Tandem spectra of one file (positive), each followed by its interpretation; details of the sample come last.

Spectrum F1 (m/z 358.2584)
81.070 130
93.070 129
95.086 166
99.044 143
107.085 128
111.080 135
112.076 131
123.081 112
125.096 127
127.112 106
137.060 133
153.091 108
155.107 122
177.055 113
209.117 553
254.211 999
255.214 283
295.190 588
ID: Ion formula probably C19H36NO5+. (p = 0.81). tR 4.3 min.
Peak formulas, by exact mass: 81.070: C6H9+; 93.070: C7H9+; 95.086: C7H11+; 99.044: C5H7O2+; 107.085: C8H11+; 111.080: C7H11O+; 123.081: C8H11O+; 125.096: C8H13O+; 127.112: C8H15O+; 137.060: C8H9O2+; 153.091: C9H13O2+; 155.107: C9H15O2+; 177.055: C10H9O3+; 254.211: C15H28NO2+; 295.190: C17H27O4+ (loss of C2H9NO)

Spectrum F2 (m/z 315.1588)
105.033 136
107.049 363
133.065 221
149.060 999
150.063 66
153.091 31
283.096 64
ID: [M+H]+ of C19H22O4; probably Platyphyllonol, O=C(CCc1ccc(O)cc1)CC(O)CCc1ccc(O)cc1 or a near isomer. (p = 0.80). tR 4.1 min.
Possible structures for C19H22O4 [M+H]+ (probability): Platyphyllonol, O=C(CCc1ccc(O)cc1)CC(O)CCc1ccc(O)cc1: 17%; something else: 83%
Peak formulas, by exact mass: 105.033: C7H5O+; 107.049: C7H7O+; 133.065: C9H9O+; 149.060: C9H9O2+

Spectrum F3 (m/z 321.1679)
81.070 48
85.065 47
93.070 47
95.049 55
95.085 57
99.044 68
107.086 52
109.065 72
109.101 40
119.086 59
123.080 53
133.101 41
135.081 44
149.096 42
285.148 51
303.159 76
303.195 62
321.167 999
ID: Ion formula probably C16H26NaO5+. Another ion of the same compound would help confirm this. (p = 0.66). tR 4.2 min.
Peak formulas, by exact mass: 81.070: C6H9+; 85.065: C5H9O+; 93.070: C7H9+; 95.049: C6H7O+; 95.085: C7H11+; 99.044: C5H7O2+; 107.086: C8H11+; 109.065: C7H9O+; 109.101: C8H13+; 119.086: C9H11+; 123.080: C8H11O+; 133.101: C10H13+; 135.081: C9H11O+; 149.096: C10H13O+; 321.167: precursor

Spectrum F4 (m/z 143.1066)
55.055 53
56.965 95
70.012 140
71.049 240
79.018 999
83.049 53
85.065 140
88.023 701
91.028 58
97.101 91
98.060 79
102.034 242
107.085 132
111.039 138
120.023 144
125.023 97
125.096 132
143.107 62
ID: Likely formula C8H14O2 ([M+H]+, ion C8H15O2+). Much of the strong signal is not assigned to this ion. tR 4.2 min.

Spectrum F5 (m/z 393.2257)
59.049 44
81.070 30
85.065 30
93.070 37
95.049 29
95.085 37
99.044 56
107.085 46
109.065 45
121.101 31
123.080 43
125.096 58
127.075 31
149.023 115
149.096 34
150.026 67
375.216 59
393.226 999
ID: Ion formula probably C22H33O6+. This scan alone may not settle the call. (p = 0.65). tR 4.3 min.
Peak formulas, by exact mass: 59.049: C3H7O+; 81.070: C6H9+; 85.065: C5H9O+; 93.070: C7H9+; 95.049: C6H7O+; 95.085: C7H11+; 99.044: C5H7O2+; 107.085: C8H11+; 109.065: C7H9O+; 121.101: C9H13+; 123.080: C8H11O+; 125.096: C8H13O+; 127.075: C7H11O2+; 149.023: C8H5O3+; 149.096: C10H13O+; 375.216: C22H31O5+ (loss of H2O); 393.226: precursor

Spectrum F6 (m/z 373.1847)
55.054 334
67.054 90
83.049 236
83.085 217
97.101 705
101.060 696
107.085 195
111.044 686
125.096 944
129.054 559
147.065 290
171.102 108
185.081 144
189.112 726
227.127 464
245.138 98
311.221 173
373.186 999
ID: Ion formula probably C18H29O8+. This scan alone may not settle the call. (p = 0.65). tR 4.1 min.
Peak formulas, by exact mass: 55.054: C4H7+; 67.054: C5H7+; 83.049: C5H7O+; 83.085: C6H11+; 97.101: C7H13+; 101.060: C5H9O2+; 107.085: C8H11+; 111.044: C6H7O2+; 125.096: C8H13O+; 129.054: C6H9O3+; 147.065: C6H11O4+; 171.102: C9H15O3+; 185.081: C9H13O4+; 189.112: C9H17O4+; 227.127: C12H19O4+; 245.138: C12H21O5+; 373.186: precursor

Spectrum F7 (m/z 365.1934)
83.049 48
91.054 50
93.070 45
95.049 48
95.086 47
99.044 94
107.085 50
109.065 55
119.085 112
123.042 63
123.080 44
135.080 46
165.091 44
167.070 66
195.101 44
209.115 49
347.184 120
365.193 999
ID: Likely formula C18H30O6 ([M+Na]+, ion C18H30NaO6+). (p = 0.76). tR 4.3 min.
Peak formulas, by exact mass: 83.049: C5H7O+; 91.054: C7H7+; 93.070: C7H9+; 95.049: C6H7O+; 95.086: C7H11+; 99.044: C5H7O2+; 107.085: C8H11+; 109.065: C7H9O+; 119.085: C9H11+; 123.042: C5H8NaO2+; 123.080: C8H11O+; 135.080: C9H11O+; 165.091: C10H13O2+; 167.070: C9H11O3+; 195.101: C11H15O3+; 209.115: C10H18NaO3+; 347.184: C18H28NaO5+ (loss of H2O); 365.193: precursor

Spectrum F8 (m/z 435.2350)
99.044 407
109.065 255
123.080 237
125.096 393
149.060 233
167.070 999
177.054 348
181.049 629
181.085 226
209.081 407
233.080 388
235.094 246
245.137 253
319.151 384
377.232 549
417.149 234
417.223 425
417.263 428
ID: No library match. Tentative formulas, best first: C22H36NaO7+ (81% of fragment height). If right, neutral C22H36O7, [M+Na]+. If C22H36NaO7+: fragment formulas: 377.232 C22H33O5+, 319.151 C16H24NaO5+, 245.137 C12H21O5+, 235.094 C11H16NaO4+, 233.080 C13H13O4+, 209.081 C11H13O4+, 181.085 C10H13O3+, 181.049 C9H9O4+, 177.054 C10H9O3+, 167.070 C9H11O3+, 149.060 C9H9O2+, 125.096 C8H13O+, 123.080 C8H11O+, 109.065 C7H9O+, 99.044 C5H7O2+. tR 4.2 min.

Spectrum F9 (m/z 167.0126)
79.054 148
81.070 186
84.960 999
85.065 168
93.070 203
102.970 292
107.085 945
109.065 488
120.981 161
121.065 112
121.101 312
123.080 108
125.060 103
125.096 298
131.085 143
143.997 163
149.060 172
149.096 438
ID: Reads as inorganic or metal-containing ion. This scan alone may not settle the call. (p = 0.78). tR 4.3 min.

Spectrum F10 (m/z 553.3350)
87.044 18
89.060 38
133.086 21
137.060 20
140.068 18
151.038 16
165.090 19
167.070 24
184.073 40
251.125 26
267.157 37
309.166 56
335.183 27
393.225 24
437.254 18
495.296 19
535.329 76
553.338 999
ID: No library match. No confident formula. Fragments with one fitting formula: 151.038 C8H7O3+, 137.060 C8H9O2+, 133.086 C6H13O3+, 89.060 C4H9O2+, 87.044 C4H7O2+. tR 4.2 min.

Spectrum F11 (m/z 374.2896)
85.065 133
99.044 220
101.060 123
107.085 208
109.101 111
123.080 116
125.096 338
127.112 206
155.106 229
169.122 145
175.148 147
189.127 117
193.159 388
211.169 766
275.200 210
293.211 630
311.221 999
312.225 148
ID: Ion formula C20H40NO5+; adduct and structure open. This scan alone may not settle the call. (p = 0.91). tR 4.2 min.
Peak formulas, by exact mass: 85.065: C5H9O+; 99.044: C5H7O2+; 101.060: C5H9O2+; 107.085: C8H11+; 109.101: C8H13+; 123.080: C8H11O+; 125.096: C8H13O+; 127.112: C8H15O+; 155.106: C9H15O2+; 169.122: C10H17O2+; 175.148: C13H19+; 189.127: C13H17O+; 193.159: C13H21O+; 211.169: C13H23O2+; 275.200: C18H27O2+ (loss of C2H13NO3); 293.211: C18H29O3+ (loss of C2H11NO2); 311.221: C18H31O4+ (loss of C2H9NO)

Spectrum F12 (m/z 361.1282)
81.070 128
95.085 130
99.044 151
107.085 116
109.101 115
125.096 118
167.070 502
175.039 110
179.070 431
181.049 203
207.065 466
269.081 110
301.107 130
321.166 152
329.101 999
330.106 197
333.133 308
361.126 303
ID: Likely formula C19H20O7 ([M+H]+, ion C19H21O7+). (p = 0.74). tR 4.2 min.
Peak formulas, by exact mass: 81.070: C6H9+; 95.085: C7H11+; 99.044: C5H7O2+; 107.085: C8H11+; 109.101: C8H13+; 125.096: C8H13O+; 167.070: C9H11O3+; 175.039: C10H7O3+; 179.070: C10H11O3+; 181.049: C9H9O4+; 207.065: C11H11O4+; 269.081: C16H13O4+ (loss of C3H8O3); 301.107: C17H17O5+ (loss of C2H4O2); 329.101: C18H17O6+ (loss of CH4O); 333.133: C18H21O6+ (loss of CO); 361.126: precursor

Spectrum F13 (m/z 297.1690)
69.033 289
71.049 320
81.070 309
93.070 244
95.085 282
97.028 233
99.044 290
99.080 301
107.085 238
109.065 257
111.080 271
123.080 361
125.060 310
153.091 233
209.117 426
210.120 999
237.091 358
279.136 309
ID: Ion formula probably C16H25O5+. This scan alone may not settle the call. (p = 0.77). tR 4.3 min.
Peak formulas, by exact mass: 69.033: C4H5O+; 71.049: C4H7O+; 81.070: C6H9+; 93.070: C7H9+; 95.085: C7H11+; 97.028: C5H5O2+; 99.044: C5H7O2+; 99.080: C6H11O+; 107.085: C8H11+; 109.065: C7H9O+; 111.080: C7H11O+; 123.080: C8H11O+; 125.060: C7H9O2+; 153.091: C9H13O2+; 209.117: C12H17O3+ (loss of C4H8O2)

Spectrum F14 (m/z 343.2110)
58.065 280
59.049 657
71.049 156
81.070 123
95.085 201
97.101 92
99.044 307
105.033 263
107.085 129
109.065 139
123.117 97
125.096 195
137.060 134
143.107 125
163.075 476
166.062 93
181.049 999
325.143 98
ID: Reads as metal adduct ion. (p = 0.51). tR 4.1 min.

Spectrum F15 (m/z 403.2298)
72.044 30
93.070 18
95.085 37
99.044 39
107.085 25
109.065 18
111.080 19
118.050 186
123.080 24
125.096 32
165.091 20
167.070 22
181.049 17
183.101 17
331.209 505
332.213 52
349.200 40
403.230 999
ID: Likely formula C18H36O8 ([M+Na]+, ion C18H36NaO8+). (p = 0.87). tR 4.2 min.
Possible structures for C18H36O8 [M+Na]+ (probability): CCC(C)COCCOCCOCCOCCOCCOCCC(=O)O: 30%; CCCCCOCCOCCOCCOCCOCCOCCC(=O)O: 30%; something else: 40%
Peak formulas, by exact mass: 95.085: C7H11+; 99.044: C5H7O2+; 107.085: C8H11+; 123.080: C8H11O+; 125.096: C8H13O+; 165.091: C10H13O2+; 167.070: C9H11O3+; 331.209: C15H32NaO6+ (loss of C3H4O2); 403.230: precursor

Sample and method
Source given for the study: built environment
Acquired on: Q Exactive
Sample: setting: office building; method: C18 positive ESI Q Exactive Plus; material: metal surface swab; surface location: elevator_DoorClose; extract: 50% ethanol
Title: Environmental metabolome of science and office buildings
Keywords: built environment
Repository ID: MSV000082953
